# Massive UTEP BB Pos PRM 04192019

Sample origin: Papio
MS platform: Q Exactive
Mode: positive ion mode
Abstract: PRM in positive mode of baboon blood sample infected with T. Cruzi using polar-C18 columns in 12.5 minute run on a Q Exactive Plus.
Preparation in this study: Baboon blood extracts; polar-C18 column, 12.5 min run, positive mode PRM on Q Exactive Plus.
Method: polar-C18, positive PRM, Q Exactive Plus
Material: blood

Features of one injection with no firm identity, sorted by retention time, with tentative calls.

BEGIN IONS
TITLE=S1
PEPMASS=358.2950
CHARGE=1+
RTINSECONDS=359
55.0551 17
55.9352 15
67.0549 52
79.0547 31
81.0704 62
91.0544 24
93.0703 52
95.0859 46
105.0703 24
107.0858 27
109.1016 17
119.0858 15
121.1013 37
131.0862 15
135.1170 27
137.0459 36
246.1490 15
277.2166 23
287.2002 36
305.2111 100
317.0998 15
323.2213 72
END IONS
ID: The ion is C20H40NO4+. Class: Fatty Acyls. A better scan would help confirm this.
Peak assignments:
- 277.2166 = C18H29O2+ loss of C2H11NO2
- 135.1170 = C10H15+
- 131.0862 = C10H11+
- 121.1013 = C9H13+
- 119.0858 = C9H11+
- 109.1016 = C8H13+
- 107.0858 = C8H11+
- 105.0703 = C8H9+
- 95.0859 = C7H11+
- 93.0703 = C7H9+
- 91.0544 = C7H7+
- 81.0704 = C6H9+
- 79.0547 = C6H7+
- 67.0549 = C5H7+
- 55.0551 = C4H7+

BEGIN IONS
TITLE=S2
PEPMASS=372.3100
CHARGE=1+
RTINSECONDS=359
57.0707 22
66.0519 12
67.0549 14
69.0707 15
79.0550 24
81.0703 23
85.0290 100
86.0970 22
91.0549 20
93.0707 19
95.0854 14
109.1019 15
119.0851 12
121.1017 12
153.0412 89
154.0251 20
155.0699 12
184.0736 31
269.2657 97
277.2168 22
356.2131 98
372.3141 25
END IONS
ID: Fragments with one fitting formula: 121.1017 C9H13+, 109.1019 C8H13+, 93.0707 C7H9+, 91.0549 C7H7+, 86.0970 C5H12N+, 85.0290 C4H5O2+, 81.0703 C6H9+, 79.0550 C6H7+, 69.0707 C5H9+, 67.0549 C5H7+, 57.0707 C4H9+. Commonly read as 91.0549 (benzyl or tropylium), though other structures fit. No confident formula. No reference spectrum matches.

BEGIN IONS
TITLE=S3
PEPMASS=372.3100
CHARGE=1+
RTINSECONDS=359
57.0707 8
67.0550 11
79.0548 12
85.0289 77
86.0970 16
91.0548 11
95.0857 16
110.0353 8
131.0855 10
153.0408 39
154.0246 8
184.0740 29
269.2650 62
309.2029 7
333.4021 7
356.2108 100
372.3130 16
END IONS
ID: The ion is C21H42NO4+. A better scan would help confirm this.

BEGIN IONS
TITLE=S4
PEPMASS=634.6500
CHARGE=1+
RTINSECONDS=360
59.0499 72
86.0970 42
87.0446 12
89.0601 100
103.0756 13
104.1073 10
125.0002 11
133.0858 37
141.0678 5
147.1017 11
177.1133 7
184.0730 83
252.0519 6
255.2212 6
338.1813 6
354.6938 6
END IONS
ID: Fragments with one fitting formula: 104.1073 C5H14NO+, 89.0601 C4H9O2+, 87.0446 C4H7O2+, 86.0970 C5H12N+, 59.0499 C3H7O+. Commonly read as 89.0601 (polyethylene glycol unit), though other structures fit. No confident formula. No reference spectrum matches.

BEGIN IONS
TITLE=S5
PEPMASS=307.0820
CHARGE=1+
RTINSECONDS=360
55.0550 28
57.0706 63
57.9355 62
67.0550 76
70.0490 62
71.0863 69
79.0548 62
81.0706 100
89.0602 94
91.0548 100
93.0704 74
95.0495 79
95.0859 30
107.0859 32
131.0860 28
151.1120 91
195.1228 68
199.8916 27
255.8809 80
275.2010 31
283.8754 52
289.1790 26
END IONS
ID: Fragments with one fitting formula: 131.0860 C10H11+, 107.0859 C8H11+, 95.0859 C7H11+, 93.0704 C7H9+, 91.0548 C7H7+, 89.0602 C4H9O2+, 81.0706 C6H9+, 79.0548 C6H7+, 71.0863 C5H11+, 67.0550 C5H7+, 57.0706 C4H9+, 55.0550 C4H7+. Commonly read as 91.0548 (benzyl or tropylium), 89.0602 (polyethylene glycol unit), though other structures fit. Formula candidates: C15H15O7+, score 0.31; C12H19O7S+, score 0.10. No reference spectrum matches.

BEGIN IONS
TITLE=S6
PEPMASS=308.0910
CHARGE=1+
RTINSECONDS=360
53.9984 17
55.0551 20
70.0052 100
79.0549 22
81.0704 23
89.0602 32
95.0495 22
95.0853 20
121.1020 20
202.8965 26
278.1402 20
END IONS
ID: Tentative composition C16H15NNaO4+. This ion alone may not settle the call.
Peak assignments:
- 95.0853 = C7H11+
- 95.0495 = C6H7O+
- 81.0704 = C6H9+
- 79.0549 = C6H7+
- 55.0551 = C4H7+
- 53.9984 = C2NO+

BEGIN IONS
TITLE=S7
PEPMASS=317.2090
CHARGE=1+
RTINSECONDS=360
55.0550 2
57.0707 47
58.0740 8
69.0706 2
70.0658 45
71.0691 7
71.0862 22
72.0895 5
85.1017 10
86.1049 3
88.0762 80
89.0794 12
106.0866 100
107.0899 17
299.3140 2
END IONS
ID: Fragments with one fitting formula: 106.0866 C4H12NO2+, 88.0762 C4H10NO+, 85.1017 C6H13+, 71.0862 C5H11+, 70.0658 C4H8N+, 57.0707 C4H9+. Commonly read as 70.0658 (proline immonium), though other structures fit. No confident formula. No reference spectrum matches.

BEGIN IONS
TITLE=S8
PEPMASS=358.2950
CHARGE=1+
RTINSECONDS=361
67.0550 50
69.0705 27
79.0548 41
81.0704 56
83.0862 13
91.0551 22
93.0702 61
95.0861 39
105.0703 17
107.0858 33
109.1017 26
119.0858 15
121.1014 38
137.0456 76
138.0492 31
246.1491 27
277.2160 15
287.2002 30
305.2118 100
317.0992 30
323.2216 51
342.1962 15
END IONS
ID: Tentative composition C20H40NO4+. A better scan would help confirm this.
Peak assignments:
- 277.2160 = C18H29O2+ loss of C2H11NO2
- 121.1014 = C9H13+
- 119.0858 = C9H11+
- 109.1017 = C8H13+
- 107.0858 = C8H11+
- 105.0703 = C8H9+
- 95.0861 = C7H11+
- 93.0702 = C7H9+
- 91.0551 = C7H7+
- 83.0862 = C6H11+
- 81.0704 = C6H9+
- 79.0548 = C6H7+
- 69.0705 = C5H9+
- 67.0550 = C5H7+

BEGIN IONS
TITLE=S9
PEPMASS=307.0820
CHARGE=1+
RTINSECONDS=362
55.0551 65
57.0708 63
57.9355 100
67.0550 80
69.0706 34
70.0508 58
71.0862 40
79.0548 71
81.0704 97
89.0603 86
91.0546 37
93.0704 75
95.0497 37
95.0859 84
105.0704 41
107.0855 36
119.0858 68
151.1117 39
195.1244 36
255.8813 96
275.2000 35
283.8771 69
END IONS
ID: Tentative composition C15H15O7+. This spectrum alone may not be enough to confirm it.
Peak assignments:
- 119.0858 = C9H11+
- 107.0855 = C8H11+
- 105.0704 = C8H9+
- 95.0859 = C7H11+
- 95.0497 = C6H7O+
- 93.0704 = C7H9+
- 91.0546 = C7H7+
- 89.0603 = C4H9O2+
- 81.0704 = C6H9+
- 79.0548 = C6H7+
- 69.0706 = C5H9+
- 67.0550 = C5H7+
- 57.0708 = C4H9+
- 55.0551 = C4H7+

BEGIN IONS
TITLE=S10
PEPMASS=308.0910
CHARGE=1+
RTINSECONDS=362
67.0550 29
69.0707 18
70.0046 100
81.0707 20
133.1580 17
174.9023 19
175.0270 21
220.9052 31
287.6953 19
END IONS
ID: Tentative composition C16H15NNaO4+. This ion alone may not settle the call.
Peak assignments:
- 81.0707 = C6H9+
- 69.0707 = C5H9+
- 67.0550 = C5H7+

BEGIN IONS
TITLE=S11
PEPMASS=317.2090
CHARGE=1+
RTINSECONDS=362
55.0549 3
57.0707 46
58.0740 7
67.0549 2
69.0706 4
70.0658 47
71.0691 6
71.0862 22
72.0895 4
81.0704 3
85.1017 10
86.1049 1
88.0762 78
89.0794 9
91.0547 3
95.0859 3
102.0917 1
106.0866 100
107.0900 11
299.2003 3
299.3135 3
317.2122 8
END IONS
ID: Formula candidates: C15H29N2O5+, score 0.52. If right, neutral C15H28N2O5, [M+H]+. Assuming C15H29N2O5+: fragments: 106.0866 C4H12NO2+, 88.0762 C4H10NO+, 85.1017 C6H13+, 71.0862 C5H11+, 70.0658 C4H8N+, 57.0707 C4H9+. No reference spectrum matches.

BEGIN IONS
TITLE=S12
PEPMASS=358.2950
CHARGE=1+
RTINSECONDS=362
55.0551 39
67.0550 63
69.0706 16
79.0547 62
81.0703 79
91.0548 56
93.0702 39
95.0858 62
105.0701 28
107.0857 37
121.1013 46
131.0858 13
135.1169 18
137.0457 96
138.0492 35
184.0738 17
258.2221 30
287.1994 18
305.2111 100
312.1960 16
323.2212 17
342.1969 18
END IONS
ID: Tentative composition C20H40NO4+.
Peak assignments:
- 258.2221 = C18H28N+
- 135.1169 = C10H15+
- 131.0858 = C10H11+
- 121.1013 = C9H13+
- 107.0857 = C8H11+
- 105.0701 = C8H9+
- 95.0858 = C7H11+
- 93.0702 = C7H9+
- 91.0548 = C7H7+
- 81.0703 = C6H9+
- 79.0547 = C6H7+
- 69.0706 = C5H9+
- 67.0550 = C5H7+
- 55.0551 = C4H7+

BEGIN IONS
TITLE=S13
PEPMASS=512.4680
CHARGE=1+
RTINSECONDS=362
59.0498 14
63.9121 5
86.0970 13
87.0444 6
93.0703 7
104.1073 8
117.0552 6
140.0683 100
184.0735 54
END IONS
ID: Fragments with one fitting formula: 117.0552 C5H9O3+, 104.1073 C5H14NO+, 93.0703 C7H9+, 87.0444 C4H7O2+, 86.0970 C5H12N+, 59.0498 C3H7O+. No confident formula. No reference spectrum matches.

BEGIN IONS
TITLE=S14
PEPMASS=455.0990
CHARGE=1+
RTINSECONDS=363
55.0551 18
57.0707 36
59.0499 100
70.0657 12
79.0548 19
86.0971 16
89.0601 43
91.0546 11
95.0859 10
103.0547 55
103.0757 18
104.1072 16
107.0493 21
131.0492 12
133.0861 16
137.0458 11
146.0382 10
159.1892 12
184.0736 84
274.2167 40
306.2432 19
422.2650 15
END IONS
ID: Fragments with one fitting formula: 104.1072 C5H14NO+, 103.0547 C8H7+, 95.0859 C7H11+, 91.0546 C7H7+, 89.0601 C4H9O2+, 86.0971 C5H12N+, 79.0548 C6H7+, 70.0657 C4H8N+, 59.0499 C3H7O+, 57.0707 C4H9+, 55.0551 C4H7+. Commonly read as 104.1072 (choline), 89.0601 (polyethylene glycol unit), though other structures fit. No confident formula. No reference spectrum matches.

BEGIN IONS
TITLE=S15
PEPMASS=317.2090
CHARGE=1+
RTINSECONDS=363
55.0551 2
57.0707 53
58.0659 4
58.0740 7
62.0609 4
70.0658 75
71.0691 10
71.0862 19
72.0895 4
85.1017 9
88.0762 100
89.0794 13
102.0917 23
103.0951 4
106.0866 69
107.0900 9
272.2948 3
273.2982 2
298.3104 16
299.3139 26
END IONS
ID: Fragments with one fitting formula: 106.0866 C4H12NO2+, 88.0762 C4H10NO+, 85.1017 C6H13+, 71.0862 C5H11+, 70.0658 C4H8N+, 57.0707 C4H9+. Commonly read as 70.0658 (proline immonium), though other structures fit. No confident formula. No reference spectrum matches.

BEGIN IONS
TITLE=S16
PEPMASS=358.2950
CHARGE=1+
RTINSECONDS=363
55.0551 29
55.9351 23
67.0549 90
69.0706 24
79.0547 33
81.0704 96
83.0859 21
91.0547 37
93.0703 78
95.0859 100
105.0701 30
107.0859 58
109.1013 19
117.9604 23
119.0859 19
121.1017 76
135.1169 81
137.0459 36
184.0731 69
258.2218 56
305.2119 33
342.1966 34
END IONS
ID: Formula candidates: C20H40NO4+, score 0.57. Assuming C20H40NO4+: main product ions: 258.2218 C18H28N+, 135.1169 C10H15+, 121.1017 C9H13+, 119.0859 C9H11+, 109.1013 C8H13+, 107.0859 C8H11+, 105.0701 C8H9+, 95.0859 C7H11+, 93.0703 C7H9+, 91.0547 C7H7+, 83.0859 C6H11+, 81.0704 C6H9+, 79.0547 C6H7+, 69.0706 C5H9+, 67.0549 C5H7+, 55.0551 C4H7+. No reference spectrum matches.

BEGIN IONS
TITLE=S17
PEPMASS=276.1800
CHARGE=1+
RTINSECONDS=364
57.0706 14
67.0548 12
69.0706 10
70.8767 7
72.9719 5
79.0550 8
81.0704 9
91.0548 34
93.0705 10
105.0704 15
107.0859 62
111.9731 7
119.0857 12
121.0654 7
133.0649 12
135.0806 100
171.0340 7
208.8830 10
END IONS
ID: Tentative composition C13H26NO5+. A better scan would help confirm this.
Peak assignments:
- 135.0806 = C9H11O+
- 133.0649 = C9H9O+
- 121.0654 = C8H9O+
- 119.0857 = C9H11+
- 107.0859 = C8H11+
- 105.0704 = C8H9+
- 93.0705 = C7H9+
- 91.0548 = C7H7+
- 81.0704 = C6H9+
- 79.0550 = C6H7+
- 69.0706 = C5H9+
- 67.0548 = C5H7+
- 57.0706 = C4H9+

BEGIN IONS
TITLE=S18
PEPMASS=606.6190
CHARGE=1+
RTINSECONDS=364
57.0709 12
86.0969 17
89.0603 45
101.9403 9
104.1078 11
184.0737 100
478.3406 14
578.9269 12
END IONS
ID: Fragments with one fitting formula: 104.1078 C5H14NO+, 89.0603 C4H9O2+, 86.0969 C5H12N+, 57.0709 C4H9+. Commonly read as 89.0603 (polyethylene glycol unit), though other structures fit. No confident formula. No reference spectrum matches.

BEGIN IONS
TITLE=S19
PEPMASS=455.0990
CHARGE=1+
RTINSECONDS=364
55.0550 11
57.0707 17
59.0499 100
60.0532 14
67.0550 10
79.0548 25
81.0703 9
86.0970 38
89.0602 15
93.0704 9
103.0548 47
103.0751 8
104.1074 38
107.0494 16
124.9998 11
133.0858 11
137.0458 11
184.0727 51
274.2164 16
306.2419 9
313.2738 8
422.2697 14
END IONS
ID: Fragments with one fitting formula: 104.1074 C5H14NO+, 103.0548 C8H7+, 93.0704 C7H9+, 89.0602 C4H9O2+, 86.0970 C5H12N+, 81.0703 C6H9+, 79.0548 C6H7+, 67.0550 C5H7+, 59.0499 C3H7O+, 57.0707 C4H9+, 55.0550 C4H7+. Commonly read as 104.1074 (choline), 89.0602 (polyethylene glycol unit), though other structures fit. No confident formula. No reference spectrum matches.

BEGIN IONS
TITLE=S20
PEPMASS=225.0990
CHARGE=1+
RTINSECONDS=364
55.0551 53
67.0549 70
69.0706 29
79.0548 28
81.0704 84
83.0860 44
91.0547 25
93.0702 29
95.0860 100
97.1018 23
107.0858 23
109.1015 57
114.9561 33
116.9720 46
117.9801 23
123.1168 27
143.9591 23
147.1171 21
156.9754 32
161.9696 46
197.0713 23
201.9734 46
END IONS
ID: Likely inorganic or metal-containing ion. A better scan would help confirm this.

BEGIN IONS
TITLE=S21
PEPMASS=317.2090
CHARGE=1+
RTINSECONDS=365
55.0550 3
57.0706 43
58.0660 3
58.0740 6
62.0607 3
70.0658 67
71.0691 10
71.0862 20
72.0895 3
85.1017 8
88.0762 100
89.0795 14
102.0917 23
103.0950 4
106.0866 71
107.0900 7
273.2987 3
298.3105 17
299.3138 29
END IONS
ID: Fragments with one fitting formula: 106.0866 C4H12NO2+, 88.0762 C4H10NO+, 85.1017 C6H13+, 71.0862 C5H11+, 70.0658 C4H8N+, 57.0706 C4H9+. Commonly read as 70.0658 (proline immonium), though other structures fit. No confident formula. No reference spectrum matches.

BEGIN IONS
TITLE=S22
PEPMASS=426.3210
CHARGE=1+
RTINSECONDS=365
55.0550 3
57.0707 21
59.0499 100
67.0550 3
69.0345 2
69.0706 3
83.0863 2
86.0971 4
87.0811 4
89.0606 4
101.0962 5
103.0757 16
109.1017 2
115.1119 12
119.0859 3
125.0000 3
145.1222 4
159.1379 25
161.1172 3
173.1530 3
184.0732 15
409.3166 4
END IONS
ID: Ion C24H44NO5+, likely [M+NH4]+ of C24H40O5; structure open. A better scan would help confirm this.
Peak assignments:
- 159.1379 = C9H19O2+
- 145.1222 = C8H17O2+
- 115.1119 = C7H15O+
- 103.0757 = C5H11O2+
- 101.0962 = C6H13O+
- 59.0499 = C3H7O+
- 57.0707 = C4H9+
